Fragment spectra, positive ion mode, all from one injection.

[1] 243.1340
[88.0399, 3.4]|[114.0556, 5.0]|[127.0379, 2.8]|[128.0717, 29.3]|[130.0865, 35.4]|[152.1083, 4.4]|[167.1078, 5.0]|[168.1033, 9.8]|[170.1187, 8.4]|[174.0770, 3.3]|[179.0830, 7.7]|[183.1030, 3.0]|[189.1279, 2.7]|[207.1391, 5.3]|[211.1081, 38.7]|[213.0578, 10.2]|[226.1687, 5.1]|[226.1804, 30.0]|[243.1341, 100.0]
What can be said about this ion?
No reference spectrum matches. No confident formula. Precursor loses C2H5NO2 to 168.1033. Low-mass fragments fit 152.1083 C9H14NO+, 128.0717 C6H10NO2+, 114.0556 C5H8NO2+, 88.0399 C3H6NO2+. Eluted at 1.6 min.

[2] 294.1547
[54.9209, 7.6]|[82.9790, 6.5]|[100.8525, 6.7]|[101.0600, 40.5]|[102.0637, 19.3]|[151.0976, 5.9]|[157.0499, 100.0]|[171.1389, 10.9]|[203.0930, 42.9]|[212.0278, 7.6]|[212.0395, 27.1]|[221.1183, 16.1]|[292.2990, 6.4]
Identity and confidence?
Composition C12H24NO7+; not identified further. Eluted at 1.7 min.

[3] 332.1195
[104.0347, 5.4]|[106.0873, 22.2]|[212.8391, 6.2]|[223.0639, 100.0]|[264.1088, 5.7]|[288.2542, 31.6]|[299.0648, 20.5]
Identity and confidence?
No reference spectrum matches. No confident formula. Low-mass fragments fit 106.0873 C4H12NO2+, 104.0347 C3H6NO3+. Eluted at 3.3 min.

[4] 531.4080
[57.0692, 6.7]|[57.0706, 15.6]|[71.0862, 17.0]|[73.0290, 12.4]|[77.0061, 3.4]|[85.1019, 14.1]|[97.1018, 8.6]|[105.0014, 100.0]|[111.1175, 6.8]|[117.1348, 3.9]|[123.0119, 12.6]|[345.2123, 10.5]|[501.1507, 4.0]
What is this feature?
[M+H]+ of C30H58O5S; probably CCCCCCCCCCCCOC(=O)CCSCCC(=O)OCCCCCCC(O)CCCCC or a near isomer. Likely class: Carboxylic acids and derivatives. Eluted at 11.2 min.
Annotated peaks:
m/z 57.0706 C4H9+
m/z 71.0862 C5H11+
m/z 73.0290 C3H5O2+
m/z 85.1019 C6H13+
m/z 97.1018 C7H13+
m/z 105.0014 C3H5O2S+
m/z 111.1175 C8H15+
m/z 123.0119 C3H7O3S+
m/z 345.2123 C18H33O4S+ (C12H26O lost)
Possible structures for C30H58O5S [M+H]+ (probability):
0.30 Didodecyl 3,3'-sulphinylbispropionate, CCCCCCCCCCCCOC(=O)CC[S+]([O-])CCC(=O)OCCCCCCCCCCCC
0.05 CCCCCCCCCCCCOC(=O)CCSCCC(=O)OCCCCCCC(O)CCCCC
0.04 CCCCCCCCCCCCOC(=O)CCSCC(O)C(=O)OCCCCCCCCCCCC
0.03 CC(C)CCCCCCCCCOC(=O)CC[S+]([O-])CCC(=O)OCCCCCCCCCC(C)C (in silico)
0.03 CCCCCCCCCCCCOC(=O)CCSCCC(=O)OCCCCCCCCCCCCO (in silico)
0.55 other

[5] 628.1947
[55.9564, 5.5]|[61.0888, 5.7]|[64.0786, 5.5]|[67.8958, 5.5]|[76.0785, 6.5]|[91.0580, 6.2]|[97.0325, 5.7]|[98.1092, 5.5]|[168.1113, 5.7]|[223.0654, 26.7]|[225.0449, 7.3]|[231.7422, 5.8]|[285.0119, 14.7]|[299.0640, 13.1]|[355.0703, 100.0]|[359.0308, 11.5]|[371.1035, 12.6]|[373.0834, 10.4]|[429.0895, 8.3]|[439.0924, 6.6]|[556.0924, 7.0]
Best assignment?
Likely siloxane background ion. Eluted at 11.6 min.

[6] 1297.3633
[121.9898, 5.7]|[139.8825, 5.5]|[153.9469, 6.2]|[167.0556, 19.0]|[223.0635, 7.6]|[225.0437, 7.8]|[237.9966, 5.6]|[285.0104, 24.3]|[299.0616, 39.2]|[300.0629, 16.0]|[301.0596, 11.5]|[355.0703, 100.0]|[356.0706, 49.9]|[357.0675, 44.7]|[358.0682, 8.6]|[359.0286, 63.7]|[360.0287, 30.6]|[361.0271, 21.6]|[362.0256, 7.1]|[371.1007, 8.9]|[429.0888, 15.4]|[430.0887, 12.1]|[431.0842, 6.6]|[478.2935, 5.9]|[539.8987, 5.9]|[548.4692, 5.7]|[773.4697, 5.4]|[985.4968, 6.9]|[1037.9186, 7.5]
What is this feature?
Likely siloxane background ion. Eluted at 18.3 min.

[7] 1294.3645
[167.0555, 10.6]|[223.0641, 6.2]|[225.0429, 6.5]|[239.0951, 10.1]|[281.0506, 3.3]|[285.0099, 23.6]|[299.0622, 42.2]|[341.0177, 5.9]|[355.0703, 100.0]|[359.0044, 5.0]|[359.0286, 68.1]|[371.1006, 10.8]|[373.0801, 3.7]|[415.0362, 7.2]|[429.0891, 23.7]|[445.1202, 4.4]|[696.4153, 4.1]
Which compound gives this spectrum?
Likely siloxane background ion. Eluted at 18.3 min.

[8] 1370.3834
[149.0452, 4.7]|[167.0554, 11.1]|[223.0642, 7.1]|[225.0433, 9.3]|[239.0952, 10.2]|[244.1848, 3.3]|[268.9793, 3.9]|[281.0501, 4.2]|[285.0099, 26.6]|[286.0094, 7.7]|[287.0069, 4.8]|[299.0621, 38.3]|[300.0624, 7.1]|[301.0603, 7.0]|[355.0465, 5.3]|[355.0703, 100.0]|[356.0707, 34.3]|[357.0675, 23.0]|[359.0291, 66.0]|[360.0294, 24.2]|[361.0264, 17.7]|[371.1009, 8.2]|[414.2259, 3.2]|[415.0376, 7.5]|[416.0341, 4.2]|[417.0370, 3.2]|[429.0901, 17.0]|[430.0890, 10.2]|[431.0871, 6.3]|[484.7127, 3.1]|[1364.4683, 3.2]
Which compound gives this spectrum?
Likely siloxane background ion. Eluted at 18.4 min.

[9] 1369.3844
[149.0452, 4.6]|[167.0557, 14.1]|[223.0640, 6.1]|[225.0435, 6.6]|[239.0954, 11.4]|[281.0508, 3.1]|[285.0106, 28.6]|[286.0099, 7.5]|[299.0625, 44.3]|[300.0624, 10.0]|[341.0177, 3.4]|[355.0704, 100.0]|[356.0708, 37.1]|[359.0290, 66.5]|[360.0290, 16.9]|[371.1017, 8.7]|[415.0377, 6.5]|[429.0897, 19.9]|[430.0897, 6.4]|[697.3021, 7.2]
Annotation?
Likely siloxane background ion. Eluted at 18.4 min.

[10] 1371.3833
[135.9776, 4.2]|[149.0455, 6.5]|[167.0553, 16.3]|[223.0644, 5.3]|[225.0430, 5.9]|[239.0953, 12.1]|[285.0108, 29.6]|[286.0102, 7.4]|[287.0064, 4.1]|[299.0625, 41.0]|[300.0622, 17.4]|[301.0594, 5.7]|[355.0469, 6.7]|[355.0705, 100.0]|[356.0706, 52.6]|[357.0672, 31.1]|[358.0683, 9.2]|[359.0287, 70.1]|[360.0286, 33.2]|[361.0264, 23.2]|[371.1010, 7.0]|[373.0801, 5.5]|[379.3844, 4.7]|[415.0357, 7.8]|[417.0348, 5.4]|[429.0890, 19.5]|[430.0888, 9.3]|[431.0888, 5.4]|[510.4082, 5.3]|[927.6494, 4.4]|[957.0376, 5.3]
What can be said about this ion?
Likely siloxane background ion. Eluted at 18.4 min.

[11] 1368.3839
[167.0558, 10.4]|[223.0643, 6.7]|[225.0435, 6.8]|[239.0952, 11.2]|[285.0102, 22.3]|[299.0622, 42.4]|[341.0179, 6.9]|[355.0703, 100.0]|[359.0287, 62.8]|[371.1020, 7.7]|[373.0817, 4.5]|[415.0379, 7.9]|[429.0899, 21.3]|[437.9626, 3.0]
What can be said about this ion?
Likely siloxane background ion. Eluted at 18.4 min.

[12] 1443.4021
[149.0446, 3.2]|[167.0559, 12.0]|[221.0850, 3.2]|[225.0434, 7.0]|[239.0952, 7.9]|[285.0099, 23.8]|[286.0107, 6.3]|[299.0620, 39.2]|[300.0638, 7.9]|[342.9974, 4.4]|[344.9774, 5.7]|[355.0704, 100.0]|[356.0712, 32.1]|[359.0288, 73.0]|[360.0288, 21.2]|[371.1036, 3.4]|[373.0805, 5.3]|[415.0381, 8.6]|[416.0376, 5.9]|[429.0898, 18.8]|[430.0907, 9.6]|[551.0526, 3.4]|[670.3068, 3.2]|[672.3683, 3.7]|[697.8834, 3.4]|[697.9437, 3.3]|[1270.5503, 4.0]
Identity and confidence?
Likely siloxane background ion. Eluted at 18.5 min.

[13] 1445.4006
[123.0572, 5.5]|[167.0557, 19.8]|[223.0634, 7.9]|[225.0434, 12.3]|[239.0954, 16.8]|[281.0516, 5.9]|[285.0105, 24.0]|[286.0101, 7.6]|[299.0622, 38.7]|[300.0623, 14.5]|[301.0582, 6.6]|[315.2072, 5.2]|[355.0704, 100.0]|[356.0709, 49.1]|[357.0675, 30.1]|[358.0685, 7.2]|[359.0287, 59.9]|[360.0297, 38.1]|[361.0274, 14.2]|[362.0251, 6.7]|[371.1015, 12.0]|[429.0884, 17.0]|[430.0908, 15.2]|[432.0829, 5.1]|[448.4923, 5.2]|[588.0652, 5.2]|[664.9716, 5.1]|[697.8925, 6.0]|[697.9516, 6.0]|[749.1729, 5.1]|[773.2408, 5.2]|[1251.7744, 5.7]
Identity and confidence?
Likely siloxane background ion. Eluted at 18.5 min.

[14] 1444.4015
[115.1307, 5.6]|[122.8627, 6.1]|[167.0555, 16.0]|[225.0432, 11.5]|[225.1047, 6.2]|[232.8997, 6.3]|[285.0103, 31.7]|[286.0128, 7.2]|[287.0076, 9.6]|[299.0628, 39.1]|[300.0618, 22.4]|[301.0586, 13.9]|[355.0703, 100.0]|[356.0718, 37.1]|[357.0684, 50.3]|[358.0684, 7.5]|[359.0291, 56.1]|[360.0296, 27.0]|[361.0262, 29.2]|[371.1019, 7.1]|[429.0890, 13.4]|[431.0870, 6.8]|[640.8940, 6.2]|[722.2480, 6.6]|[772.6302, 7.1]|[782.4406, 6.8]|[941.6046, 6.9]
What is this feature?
Likely siloxane background ion. Eluted at 18.5 min.

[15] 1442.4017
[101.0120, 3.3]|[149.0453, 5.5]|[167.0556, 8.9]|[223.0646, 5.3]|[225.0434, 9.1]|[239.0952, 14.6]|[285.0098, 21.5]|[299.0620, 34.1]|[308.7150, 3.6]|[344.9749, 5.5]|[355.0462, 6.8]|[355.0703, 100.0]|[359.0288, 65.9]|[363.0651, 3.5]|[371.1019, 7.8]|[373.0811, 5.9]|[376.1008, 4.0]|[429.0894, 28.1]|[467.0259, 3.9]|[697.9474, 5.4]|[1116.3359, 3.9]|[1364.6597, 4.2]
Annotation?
Likely siloxane background ion. Eluted at 18.5 min.

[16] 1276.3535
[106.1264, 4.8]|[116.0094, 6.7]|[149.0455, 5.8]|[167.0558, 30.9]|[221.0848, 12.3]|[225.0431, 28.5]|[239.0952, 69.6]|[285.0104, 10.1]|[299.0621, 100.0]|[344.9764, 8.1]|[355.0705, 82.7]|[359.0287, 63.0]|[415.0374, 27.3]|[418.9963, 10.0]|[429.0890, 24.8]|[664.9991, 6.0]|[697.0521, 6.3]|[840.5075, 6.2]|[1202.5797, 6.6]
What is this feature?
Likely siloxane background ion. Eluted at 19.2 min.

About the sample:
Organism or sample type: Komagataella phaffii
Instrument: Q Exactive HF
Extract: lipid extract
Method: reverse phase C18 (HSS T3), positive mode, Q Exactive HF
Title: Komagataella phaffii lipids RP 27min
